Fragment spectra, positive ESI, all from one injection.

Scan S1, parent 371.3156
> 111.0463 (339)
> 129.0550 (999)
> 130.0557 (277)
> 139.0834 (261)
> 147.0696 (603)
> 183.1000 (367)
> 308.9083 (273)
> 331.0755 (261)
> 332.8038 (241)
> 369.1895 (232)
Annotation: Tentative composition C22H43O4+. Much of the strong signal is not assigned to this ion. RT = 5.1 min

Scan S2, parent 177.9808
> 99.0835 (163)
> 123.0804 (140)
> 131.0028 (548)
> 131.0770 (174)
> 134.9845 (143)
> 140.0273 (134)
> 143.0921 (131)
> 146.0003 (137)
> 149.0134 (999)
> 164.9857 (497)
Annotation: Not annotated. RT = 5.1 min

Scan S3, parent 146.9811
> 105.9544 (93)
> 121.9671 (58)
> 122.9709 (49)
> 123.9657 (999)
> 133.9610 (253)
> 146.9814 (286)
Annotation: Likely inorganic or metal-containing ion. RT = 5.2 min

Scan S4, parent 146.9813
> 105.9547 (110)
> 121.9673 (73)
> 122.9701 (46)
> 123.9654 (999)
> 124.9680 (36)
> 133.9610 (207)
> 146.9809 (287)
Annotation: Likely inorganic or metal-containing ion. RT = 5.1 min

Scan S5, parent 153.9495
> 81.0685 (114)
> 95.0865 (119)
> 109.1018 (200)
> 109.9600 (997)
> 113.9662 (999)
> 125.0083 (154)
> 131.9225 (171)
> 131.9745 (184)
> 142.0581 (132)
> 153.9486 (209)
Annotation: Precursor loses CO2 to 109.9600. RT = 5.1 min

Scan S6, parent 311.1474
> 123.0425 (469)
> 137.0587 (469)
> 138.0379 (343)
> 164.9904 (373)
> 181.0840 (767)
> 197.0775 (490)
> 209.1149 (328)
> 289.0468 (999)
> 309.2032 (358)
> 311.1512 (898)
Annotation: No annotation. RT = 5.2 min

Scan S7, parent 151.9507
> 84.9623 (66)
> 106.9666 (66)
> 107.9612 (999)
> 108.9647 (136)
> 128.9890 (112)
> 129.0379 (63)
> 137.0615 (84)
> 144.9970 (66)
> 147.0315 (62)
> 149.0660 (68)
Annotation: Precursor loses CO2 to 107.9612. RT = 5.1 min

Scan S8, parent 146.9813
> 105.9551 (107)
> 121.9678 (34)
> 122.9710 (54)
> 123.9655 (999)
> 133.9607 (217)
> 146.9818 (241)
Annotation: Likely inorganic or metal-containing ion. RT = 5.1 min

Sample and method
MS platform: maXis 4G
Run type: blank
Project: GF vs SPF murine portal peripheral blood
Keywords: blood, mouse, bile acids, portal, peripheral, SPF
